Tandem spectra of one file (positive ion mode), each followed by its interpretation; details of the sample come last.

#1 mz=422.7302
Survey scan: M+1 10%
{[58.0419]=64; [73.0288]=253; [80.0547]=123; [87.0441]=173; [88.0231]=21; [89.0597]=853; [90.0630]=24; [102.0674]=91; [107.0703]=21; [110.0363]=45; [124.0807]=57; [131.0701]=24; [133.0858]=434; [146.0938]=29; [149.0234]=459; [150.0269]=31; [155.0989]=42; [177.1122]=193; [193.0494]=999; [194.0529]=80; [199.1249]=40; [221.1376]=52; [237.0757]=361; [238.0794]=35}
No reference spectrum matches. No confident formula. Small ions: 89.0597 C4H9O2+, 87.0441 C4H7O2+, 73.0288 C3H5O2+. tR 10.0 min. CE 30.

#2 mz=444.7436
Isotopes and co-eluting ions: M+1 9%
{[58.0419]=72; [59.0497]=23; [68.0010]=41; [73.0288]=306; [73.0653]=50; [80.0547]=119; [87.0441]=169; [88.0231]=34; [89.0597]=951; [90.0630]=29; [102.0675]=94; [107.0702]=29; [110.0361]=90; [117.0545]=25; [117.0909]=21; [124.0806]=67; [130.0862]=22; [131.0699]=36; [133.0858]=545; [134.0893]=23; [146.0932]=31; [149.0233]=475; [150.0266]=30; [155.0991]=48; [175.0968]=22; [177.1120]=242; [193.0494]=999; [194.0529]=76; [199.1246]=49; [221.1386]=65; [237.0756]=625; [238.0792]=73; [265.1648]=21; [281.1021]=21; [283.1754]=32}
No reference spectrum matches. No confident formula. Small ions: 89.0597 C4H9O2+, 87.0441 C4H7O2+, 73.0288 C3H5O2+. tR 10.1 min. CE 30.

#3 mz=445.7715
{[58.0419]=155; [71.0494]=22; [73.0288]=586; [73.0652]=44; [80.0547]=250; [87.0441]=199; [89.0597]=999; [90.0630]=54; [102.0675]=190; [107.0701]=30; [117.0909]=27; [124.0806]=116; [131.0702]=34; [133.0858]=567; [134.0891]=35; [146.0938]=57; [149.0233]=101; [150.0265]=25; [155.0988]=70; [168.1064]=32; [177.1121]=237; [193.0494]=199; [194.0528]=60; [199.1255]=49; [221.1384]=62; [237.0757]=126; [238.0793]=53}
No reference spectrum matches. No confident formula. Small ions: 89.0597 C4H9O2+, 87.0441 C4H7O2+, 73.0288 C3H5O2+. The spectrum may be mixed. tR 10.1 min. CE 30.

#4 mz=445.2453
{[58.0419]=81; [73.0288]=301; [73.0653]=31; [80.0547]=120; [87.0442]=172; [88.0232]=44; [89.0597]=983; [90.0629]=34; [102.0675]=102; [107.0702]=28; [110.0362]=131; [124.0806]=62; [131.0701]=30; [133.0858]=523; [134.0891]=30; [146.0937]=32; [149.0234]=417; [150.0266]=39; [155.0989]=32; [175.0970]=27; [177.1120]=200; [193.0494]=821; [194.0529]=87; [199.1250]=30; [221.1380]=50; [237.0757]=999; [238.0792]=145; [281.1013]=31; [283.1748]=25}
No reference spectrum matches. No confident formula. Small ions: 89.0597 C4H9O2+, 87.0442 C4H7O2+, 73.0288 C3H5O2+. The spectrum may be mixed. tR 10.1 min. CE 30.

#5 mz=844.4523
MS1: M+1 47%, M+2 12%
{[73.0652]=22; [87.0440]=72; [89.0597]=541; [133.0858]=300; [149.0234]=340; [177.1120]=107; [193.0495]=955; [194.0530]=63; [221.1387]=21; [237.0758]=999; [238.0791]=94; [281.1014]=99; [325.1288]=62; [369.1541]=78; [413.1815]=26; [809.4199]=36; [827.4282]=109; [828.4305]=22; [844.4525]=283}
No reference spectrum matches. No confident formula. Losses from the precursor: NH3 to 827.4282. Small ions: 89.0597 C4H9O2+, 87.0440 C4H7O2+. tR 10.0 min. CE 30.

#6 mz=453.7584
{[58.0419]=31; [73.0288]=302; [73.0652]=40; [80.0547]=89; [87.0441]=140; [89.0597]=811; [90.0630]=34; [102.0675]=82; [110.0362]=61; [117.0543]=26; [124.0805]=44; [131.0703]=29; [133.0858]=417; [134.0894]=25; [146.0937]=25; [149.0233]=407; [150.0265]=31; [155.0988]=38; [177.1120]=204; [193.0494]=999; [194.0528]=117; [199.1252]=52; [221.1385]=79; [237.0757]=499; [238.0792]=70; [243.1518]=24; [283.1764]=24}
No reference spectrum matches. No confident formula. Small ions: 89.0597 C4H9O2+, 87.0441 C4H7O2+, 73.0288 C3H5O2+. The spectrum may be mixed. tR 10.1 min. CE 30.

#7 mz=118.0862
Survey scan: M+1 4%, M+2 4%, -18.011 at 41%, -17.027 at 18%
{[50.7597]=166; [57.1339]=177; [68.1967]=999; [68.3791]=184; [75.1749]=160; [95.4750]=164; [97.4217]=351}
Ion formula probably C5H12NO2+. This scan alone may not settle the call. Much of the strong signal is not assigned to this ion. tR 10.0 min. CE 30.

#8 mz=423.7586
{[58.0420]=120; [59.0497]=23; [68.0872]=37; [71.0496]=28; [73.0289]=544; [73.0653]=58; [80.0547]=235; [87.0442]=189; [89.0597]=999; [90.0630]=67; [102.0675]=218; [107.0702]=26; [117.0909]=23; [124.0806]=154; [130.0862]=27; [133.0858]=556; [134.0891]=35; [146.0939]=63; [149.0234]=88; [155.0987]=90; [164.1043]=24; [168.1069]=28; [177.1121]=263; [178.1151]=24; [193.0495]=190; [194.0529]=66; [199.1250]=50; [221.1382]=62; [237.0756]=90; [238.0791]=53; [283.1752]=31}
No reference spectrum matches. No confident formula. Small ions: 89.0597 C4H9O2+, 87.0442 C4H7O2+, 73.0653 C4H9O+, 73.0289 C3H5O2+. The spectrum may be mixed. tR 10.0 min. CE 30.

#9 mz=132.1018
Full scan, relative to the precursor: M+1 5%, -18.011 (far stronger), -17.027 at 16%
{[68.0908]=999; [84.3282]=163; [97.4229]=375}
The ion is C6H14NO2+. This scan alone may not settle the call. Much of the strong signal is not assigned to this ion. tR 10.0 min. CE 30.

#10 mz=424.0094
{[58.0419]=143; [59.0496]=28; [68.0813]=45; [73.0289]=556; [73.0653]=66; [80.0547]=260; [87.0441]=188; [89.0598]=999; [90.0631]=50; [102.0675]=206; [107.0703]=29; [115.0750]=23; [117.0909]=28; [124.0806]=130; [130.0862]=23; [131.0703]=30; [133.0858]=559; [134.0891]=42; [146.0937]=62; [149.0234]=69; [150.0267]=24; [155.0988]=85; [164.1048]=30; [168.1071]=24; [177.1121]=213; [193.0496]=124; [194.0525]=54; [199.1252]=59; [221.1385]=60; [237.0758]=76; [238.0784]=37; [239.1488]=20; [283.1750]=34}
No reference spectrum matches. No confident formula. Small ions: 89.0598 C4H9O2+, 87.0441 C4H7O2+, 73.0653 C4H9O+, 73.0289 C3H5O2+. The spectrum may be mixed. tR 10.0 min. CE 30.

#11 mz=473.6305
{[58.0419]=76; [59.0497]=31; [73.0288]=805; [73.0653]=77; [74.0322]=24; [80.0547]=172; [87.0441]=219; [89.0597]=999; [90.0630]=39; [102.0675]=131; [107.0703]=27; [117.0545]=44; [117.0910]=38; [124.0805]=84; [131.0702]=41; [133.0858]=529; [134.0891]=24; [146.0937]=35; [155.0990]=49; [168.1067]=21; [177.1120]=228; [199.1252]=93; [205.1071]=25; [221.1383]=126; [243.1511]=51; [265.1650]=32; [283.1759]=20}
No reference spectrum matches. No confident formula. Small ions: 89.0597 C4H9O2+, 87.0441 C4H7O2+, 73.0653 C4H9O+, 73.0288 C3H5O2+. The spectrum may be mixed. tR 10.1 min. CE 30.

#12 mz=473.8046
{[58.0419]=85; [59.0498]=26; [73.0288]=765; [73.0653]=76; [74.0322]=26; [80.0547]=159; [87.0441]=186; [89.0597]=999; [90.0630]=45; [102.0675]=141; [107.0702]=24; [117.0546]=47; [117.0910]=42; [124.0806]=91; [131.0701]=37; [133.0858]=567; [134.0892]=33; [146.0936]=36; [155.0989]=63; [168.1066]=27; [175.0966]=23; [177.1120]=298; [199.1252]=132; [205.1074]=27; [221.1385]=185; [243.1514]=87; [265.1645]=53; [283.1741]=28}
Reads as multiply charged ion. This ion alone may not settle the call. The spectrum may be mixed. tR 10.1 min. CE 30.

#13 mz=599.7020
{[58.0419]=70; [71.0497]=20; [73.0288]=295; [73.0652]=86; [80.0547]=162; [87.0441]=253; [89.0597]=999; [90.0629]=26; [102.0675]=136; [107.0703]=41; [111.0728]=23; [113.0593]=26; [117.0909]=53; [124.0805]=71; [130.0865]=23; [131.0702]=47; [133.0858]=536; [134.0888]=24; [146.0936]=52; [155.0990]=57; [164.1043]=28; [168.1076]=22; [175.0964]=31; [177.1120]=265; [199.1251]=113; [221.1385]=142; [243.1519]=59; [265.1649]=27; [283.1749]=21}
Reads as multiply charged ion. This ion alone may not settle the call. The spectrum may be mixed. tR 10.1 min. CE 30.

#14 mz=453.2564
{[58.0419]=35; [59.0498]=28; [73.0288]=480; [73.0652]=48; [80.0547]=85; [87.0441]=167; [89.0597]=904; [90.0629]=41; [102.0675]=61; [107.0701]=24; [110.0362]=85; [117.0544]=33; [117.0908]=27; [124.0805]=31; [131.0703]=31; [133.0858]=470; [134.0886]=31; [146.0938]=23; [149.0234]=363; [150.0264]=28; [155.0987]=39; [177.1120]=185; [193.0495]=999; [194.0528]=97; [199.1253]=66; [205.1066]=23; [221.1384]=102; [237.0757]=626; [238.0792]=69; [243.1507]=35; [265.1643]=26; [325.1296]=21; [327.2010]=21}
Reads as multiply charged ion. This ion alone may not settle the call. The spectrum may be mixed. tR 10.1 min. CE 30.

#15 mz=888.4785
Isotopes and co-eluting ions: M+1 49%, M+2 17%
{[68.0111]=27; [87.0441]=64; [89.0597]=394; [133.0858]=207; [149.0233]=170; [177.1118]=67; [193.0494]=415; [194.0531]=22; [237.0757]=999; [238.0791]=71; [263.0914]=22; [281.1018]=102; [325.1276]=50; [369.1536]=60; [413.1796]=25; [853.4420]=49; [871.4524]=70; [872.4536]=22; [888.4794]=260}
Ion formula probably C40H74NO20+. tR 10.1 min. CE 30.
Fragment ions: 87.0441 C4H7O2+; 89.0597 C4H9O2+; 149.0233 C8H5O3+; 177.1118 C8H17O4+; 193.0494 C10H9O4+; 237.0757 C12H13O5+; 281.1018 C14H17O6+; 325.1276 C16H21O7+; 369.1536 C18H25O8+; 853.4420 C40H69O19+ (loss of H2O + NH3); 871.4524 C40H71O20+ (loss of NH3); 888.4794 C40H74NO20+ precursor

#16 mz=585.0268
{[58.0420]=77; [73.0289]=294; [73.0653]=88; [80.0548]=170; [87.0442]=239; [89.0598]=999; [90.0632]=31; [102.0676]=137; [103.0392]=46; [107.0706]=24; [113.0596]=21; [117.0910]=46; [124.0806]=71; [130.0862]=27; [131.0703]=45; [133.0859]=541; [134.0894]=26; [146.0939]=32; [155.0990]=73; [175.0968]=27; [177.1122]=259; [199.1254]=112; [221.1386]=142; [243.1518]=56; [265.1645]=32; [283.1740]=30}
Reads as multiply charged ion. This ion alone may not settle the call. The spectrum may be mixed. tR 10.0 min. CE 30.

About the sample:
Mass spectrometer: Thermo Scientific Q Exactive Plus
